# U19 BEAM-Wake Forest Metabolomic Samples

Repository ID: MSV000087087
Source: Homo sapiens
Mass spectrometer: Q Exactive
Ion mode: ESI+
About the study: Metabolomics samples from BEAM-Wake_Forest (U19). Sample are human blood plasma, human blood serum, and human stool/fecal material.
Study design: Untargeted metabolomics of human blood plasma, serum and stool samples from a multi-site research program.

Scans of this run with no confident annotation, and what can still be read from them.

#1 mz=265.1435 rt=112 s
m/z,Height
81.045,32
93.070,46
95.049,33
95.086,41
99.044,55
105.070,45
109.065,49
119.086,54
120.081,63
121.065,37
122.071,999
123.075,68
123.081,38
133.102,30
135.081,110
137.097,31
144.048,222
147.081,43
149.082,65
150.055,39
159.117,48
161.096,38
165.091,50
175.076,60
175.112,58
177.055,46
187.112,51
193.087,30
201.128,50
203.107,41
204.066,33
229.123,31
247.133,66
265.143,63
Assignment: Composition C15H21O4+; not identified further.

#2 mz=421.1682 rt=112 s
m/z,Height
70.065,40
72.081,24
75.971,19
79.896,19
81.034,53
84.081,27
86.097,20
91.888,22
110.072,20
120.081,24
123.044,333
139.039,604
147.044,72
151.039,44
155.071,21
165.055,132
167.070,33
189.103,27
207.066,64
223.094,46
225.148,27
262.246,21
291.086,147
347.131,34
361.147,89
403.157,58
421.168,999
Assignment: Ion C16H30NaO11+, likely [M+Na]+ of C16H30O11; structure open. Class: Organooxygen compounds. Another ion of the same compound would help confirm this. (p = 0.82).
Fragment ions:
81.034: C5H5O+
123.044: C7H7O2+
139.039: C7H7O3+
147.044: C9H7O2+
151.039: C8H7O3+
165.055: C9H9O3+
167.070: C9H11O3+
207.066: C11H11O4+
223.094: C10H16NaO4+
225.148: C13H21O3+
347.131: C13H24NaO9+ loss of C3H6O2
361.147: C14H26NaO9+ loss of C2H4O2
403.157: C16H28NaO10+ loss of H2O
421.168: C16H30NaO11+ (precursor)

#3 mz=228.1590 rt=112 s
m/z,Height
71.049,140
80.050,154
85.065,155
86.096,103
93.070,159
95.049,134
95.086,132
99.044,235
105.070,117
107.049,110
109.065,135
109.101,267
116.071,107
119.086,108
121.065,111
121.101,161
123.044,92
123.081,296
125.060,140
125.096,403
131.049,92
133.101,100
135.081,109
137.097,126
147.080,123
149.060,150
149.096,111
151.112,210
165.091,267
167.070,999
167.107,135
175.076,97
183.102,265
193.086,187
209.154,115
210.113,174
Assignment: Tentative composition C12H22NO3+. (p = 0.86).
Fragment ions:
71.049: C4H7O+
85.065: C5H9O+
93.070: C7H9+
95.049: C6H7O+
95.086: C7H11+
99.044: C5H7O2+
105.070: C8H9+
107.049: C7H7O+
109.065: C7H9O+
109.101: C8H13+
119.086: C9H11+
121.065: C8H9O+
121.101: C9H13+
123.044: C7H7O2+
123.081: C8H11O+
125.060: C7H9O2+
125.096: C8H13O+
133.101: C10H13+ loss of C2H9NO3
135.081: C9H11O+ loss of C3H11NO2
137.097: C9H13O+ loss of C3H9NO2
147.080: C10H11O+ loss of C2H11NO2
149.096: C10H13O+ loss of C2H9NO2
151.112: C10H15O+ loss of C2H7NO2
165.091: C10H13O2+ loss of C2H9NO
167.107: C10H15O2+ loss of C2H7NO
183.102: C10H15O3+ loss of C2H7N

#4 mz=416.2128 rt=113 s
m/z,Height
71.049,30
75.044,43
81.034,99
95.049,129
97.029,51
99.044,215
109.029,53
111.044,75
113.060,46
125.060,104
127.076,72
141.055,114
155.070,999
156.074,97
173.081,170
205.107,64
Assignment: Ion C16H34NO11+, likely [M+NH4]+ of C16H30O11; structure open. Class: Organooxygen compounds. (p = 0.89).
Fragment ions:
75.044: C3H7O2+
81.034: C5H5O+
95.049: C6H7O+
97.029: C5H5O2+
99.044: C5H7O2+
109.029: C6H5O2+
111.044: C6H7O2+
113.060: C6H9O2+
125.060: C7H9O2+
127.076: C7H11O2+
141.055: C7H9O3+
155.070: C8H11O3+
173.081: C8H13O4+
205.107: C9H17O5+

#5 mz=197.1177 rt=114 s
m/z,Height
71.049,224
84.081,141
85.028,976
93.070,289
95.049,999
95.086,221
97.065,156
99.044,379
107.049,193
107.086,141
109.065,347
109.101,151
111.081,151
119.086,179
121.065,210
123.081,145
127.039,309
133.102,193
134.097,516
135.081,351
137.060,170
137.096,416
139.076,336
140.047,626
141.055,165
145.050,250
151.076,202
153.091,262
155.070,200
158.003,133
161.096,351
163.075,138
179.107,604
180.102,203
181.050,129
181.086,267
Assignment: Losses from the precursor: H2O to 179.107, 2 H2O to 161.096, C2H6O to 151.076, C2H4O2 to 137.096. Low-mass fragments fit 155.070 C8H11O3+, 153.091 C9H13O2+, 151.076 C9H11O2+, 141.055 C7H9O3+, 139.076 C8H11O2+, 137.096 C9H13O+, 137.060 C8H9O2+, 135.081 C9H11O+, 134.097 C9H12N+, 133.102 C10H13+, 127.039 C6H7O3+, 123.081 C8H11O+, 121.065 C8H9O+, 119.086 C9H11+, 111.081 C7H11O+, 109.101 C8H13+, 109.065 C7H9O+, 107.086 C8H11+, 107.049 C7H7O+, 99.044 C5H7O2+, 97.065 C6H9O+, 95.086 C7H11+, 95.049 C6H7O+, 93.070 C7H9+, 85.028 C4H5O2+, 71.049 C4H7O+. No formula scored well. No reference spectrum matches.

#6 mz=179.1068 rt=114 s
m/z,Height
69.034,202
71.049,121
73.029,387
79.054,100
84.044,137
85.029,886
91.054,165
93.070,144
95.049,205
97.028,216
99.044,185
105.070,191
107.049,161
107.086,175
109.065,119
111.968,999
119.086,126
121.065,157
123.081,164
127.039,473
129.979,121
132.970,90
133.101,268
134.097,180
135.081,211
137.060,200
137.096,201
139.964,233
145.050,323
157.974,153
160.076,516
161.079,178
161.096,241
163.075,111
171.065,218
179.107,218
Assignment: Losses from the precursor: H2O to 161.096, C2H2O to 137.096, C3H6 to 137.060, CH2O2 to 133.101. Low-mass fragments fit 137.096 C9H13O+, 137.060 C8H9O2+, 135.081 C9H11O+, 134.097 C9H12N+, 133.101 C10H13+, 123.081 C8H11O+, 121.065 C8H9O+, 119.086 C9H11+, 109.065 C7H9O+, 107.086 C8H11+, 107.049 C7H7O+, 105.070 C8H9+, 99.044 C5H7O2+, 97.028 C5H5O2+, 95.049 C6H7O+, 93.070 C7H9+, 91.054 C7H7+, 85.029 C4H5O2+, 79.054 C6H7+, 73.029 C3H5O2+, 71.049 C4H7O+, 69.034 C4H5O+. Commonly read as 91.054 (benzyl or tropylium), though other structures fit. No formula scored well. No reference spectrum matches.

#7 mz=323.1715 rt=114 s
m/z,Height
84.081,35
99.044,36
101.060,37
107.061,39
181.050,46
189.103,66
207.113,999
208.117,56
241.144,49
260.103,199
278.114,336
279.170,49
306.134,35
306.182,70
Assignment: Ion C15H23N4O4+, likely [M+H]+ of C15H22N4O4; structure open. A better scan would help confirm this. (p = 0.77).
Fragment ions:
181.050: C9H9O4+
189.103: C11H13N2O+
207.113: C11H15N2O2+
241.144: C13H21O4+ loss of C2H2N4
260.103: C13H14N3O3+ loss of C2H9NO
278.114: C13H16N3O4+ loss of C2H7N

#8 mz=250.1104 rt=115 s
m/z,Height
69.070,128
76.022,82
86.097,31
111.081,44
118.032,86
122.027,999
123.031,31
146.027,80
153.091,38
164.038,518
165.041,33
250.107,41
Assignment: Ion C10H20NO4S+, likely [M+H]+ of C10H19NO4S; structure open. Class: Carboxylic acids and derivatives. A better scan would help confirm this. (p = 0.88).
Possible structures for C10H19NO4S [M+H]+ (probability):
N-acetylfelinine*, CC(=O)NC(CSC(C)(C)CCO)C(=O)O: 0.14
CC(=O)NC(CSCCC(C)(C)O)C(=O)O: 0.03
something else: 0.83
Fragment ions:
69.070: C5H9+
76.022: C2H6NS+
111.081: C7H11O+
118.032: C4H8NOS+
122.027: C3H8NO2S+
146.027: C5H8NO2S+
164.038: C5H10NO3S+ loss of C5H10O

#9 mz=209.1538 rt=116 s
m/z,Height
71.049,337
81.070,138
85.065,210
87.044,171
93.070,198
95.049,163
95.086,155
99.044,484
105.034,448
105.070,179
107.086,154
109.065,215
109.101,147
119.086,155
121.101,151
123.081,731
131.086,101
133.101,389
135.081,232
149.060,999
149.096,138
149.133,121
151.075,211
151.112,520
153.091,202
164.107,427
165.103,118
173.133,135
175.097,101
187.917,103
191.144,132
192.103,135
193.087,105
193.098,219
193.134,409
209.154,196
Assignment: Ion C13H21O2+, likely [M+H]+ of C13H20O2; structure open. (p = 0.74).
Possible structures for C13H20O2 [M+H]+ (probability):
CC(=O)C=CC12OC1(C)CCCC2(C)C: 0.21
3,5,5-trimethyl-4-(3-oxobutyl)cyclohex-2-en-1-one, CC(=O)CCC1C(C)=CC(=O)CC1(C)C: 0.09
something else: 0.70
Fragment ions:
71.049: C4H7O+
81.070: C6H9+
85.065: C5H9O+
87.044: C4H7O2+
93.070: C7H9+
95.049: C6H7O+
95.086: C7H11+
99.044: C5H7O2+
105.034: C7H5O+
105.070: C8H9+
107.086: C8H11+
109.065: C7H9O+
109.101: C8H13+
119.086: C9H11+ loss of C4H10O2
121.101: C9H13+ loss of C4H8O2
123.081: C8H11O+ loss of C5H10O
131.086: C10H11+ loss of C3H10O2
133.101: C10H13+ loss of C3H8O2
135.081: C9H11O+ loss of C4H10O
149.096: C10H13O+ loss of C3H8O
149.133: C11H17+ loss of C2H4O2
151.075: C9H11O2+ loss of C4H10
151.112: C10H15O+ loss of C3H6O
153.091: C9H13O2+ loss of C4H8
173.133: C13H17+ loss of 2 H2O
191.144: C13H19O+ loss of H2O
209.154: C13H21O2+ (precursor)

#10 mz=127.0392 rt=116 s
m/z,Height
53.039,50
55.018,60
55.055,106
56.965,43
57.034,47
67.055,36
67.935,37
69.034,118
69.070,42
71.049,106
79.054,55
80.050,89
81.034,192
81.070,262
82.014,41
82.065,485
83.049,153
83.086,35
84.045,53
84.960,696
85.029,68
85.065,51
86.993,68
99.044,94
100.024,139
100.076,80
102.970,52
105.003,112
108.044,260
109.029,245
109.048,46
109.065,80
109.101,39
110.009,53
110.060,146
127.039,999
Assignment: Tentative composition C6H7O3+. A better scan would help confirm this.

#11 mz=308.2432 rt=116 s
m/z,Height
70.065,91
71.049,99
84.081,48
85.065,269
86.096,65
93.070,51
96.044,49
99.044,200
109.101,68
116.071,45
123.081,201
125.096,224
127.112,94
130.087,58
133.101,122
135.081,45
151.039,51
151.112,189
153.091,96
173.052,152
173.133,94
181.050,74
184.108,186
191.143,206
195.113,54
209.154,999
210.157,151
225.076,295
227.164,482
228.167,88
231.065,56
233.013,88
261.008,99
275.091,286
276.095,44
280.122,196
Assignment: Ion C15H34NO5+, likely [M+NH4]+ of C15H30O5; structure open. (p = 0.73).
Fragment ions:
71.049: C4H7O+
85.065: C5H9O+
93.070: C7H9+
99.044: C5H7O2+
109.101: C8H13+
123.081: C8H11O+
125.096: C8H13O+
127.112: C8H15O+
133.101: C10H13+
135.081: C9H11O+
151.112: C10H15O+
153.091: C9H13O2+
191.143: C13H19O+
209.154: C13H21O2+ loss of C2H13NO3
227.164: C13H23O3+ loss of C2H11NO2

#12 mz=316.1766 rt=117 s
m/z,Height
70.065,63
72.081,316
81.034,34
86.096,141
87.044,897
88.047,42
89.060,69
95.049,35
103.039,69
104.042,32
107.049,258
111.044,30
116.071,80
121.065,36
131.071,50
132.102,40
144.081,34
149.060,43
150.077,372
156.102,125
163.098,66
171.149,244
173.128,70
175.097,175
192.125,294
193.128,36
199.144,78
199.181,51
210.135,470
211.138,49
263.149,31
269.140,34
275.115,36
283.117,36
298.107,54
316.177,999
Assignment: Tentative formulas, best first: C16H22N5O2+ 0.81. If right, neutral C16H21N5O2, [M+H]+. Assuming C16H22N5O2+: fragment formulas: 210.135 C9H16N5O+, 199.144 C10H19N2O2+, 192.125 C9H14N5+, 173.128 C8H17N2O2+, 163.098 C8H11N4+, 156.102 C8H14NO2+, 150.077 C6H8N5+, 149.060 C9H9O2+, 132.102 C6H14NO2+, 121.065 C8H9O+, 116.071 C5H10NO2+, 107.049 C7H7O+, 87.044 C4H7O2+, 86.096 C5H12N+, 72.081 C4H10N+, 70.065 C4H8N+. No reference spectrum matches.

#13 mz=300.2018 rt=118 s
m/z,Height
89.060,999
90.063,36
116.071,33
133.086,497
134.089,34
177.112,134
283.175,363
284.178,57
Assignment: [M+NH4]+ of C12H26O7, probably Hexaethylene glycol, OCCOCCOCCOCCOCCOCCO. Class: Organooxygen compounds. (p = 0.71).
Possible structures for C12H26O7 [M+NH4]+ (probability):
Hexaethylene glycol, OCCOCCOCCOCCOCCOCCO: 0.71
something else: 0.29
Fragment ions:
89.060: C4H9O2+ (*CCOCCO)
133.086: C6H13O3+ (*CCOCCOCCO)
283.175: C12H27O7+ loss of NH3

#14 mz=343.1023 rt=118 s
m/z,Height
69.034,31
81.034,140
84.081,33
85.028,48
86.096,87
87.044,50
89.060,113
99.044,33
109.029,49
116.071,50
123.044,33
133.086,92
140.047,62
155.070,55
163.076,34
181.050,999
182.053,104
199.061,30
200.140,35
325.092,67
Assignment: Tentatively COc1cc(C(=O)OCC2OC(O)C(O)C(O)C2O)cc(OC)c1O or a related isomer (C15H20O10, [M+H-H2O]+). (p = 0.51).
Possible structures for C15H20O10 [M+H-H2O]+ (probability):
COc1cc(C(=O)OCC2OC(O)C(O)C(O)C2O)cc(OC)c1O: 0.38
Benzoic acid + 1O, 2MeO, O-Hex, COc1cc(C(=O)OC2OC(CO)C(O)C(O)C2O)cc(OC)c1O: 0.09
something else: 0.53
Fragment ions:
81.034: C5H5O+
85.028: C4H5O2+
87.044: C4H7O2+
89.060: C4H9O2+
109.029: C6H5O2+
133.086: C6H13O3+
155.070: C8H11O3+
181.050: C9H9O4+
325.092: C15H17O8+ loss of H2O

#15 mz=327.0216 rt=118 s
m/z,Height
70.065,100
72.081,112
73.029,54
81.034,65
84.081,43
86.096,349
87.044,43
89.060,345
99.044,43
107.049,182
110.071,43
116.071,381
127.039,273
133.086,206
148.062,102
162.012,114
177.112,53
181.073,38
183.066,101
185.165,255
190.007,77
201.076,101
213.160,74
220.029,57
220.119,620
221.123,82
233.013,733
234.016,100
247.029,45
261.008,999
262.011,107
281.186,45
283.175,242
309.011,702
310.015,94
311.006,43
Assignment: [M+H]+ of C11H10N4O4S2, probably Hirudonucleodisulfide b, CSc1c(C(O)CO)sc2nc3[nH]c(=O)[nH]c(=O)c3nc12.

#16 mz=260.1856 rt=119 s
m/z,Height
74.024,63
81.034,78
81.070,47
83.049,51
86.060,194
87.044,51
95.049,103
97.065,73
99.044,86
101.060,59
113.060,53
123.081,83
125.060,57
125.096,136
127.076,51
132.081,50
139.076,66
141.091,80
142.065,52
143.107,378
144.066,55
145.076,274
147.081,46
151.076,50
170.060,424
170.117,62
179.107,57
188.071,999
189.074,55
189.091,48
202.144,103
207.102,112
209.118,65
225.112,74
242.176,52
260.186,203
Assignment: Tentative composition C13H26NO4+. Some main peaks are unassigned, so the spectrum may be mixed.
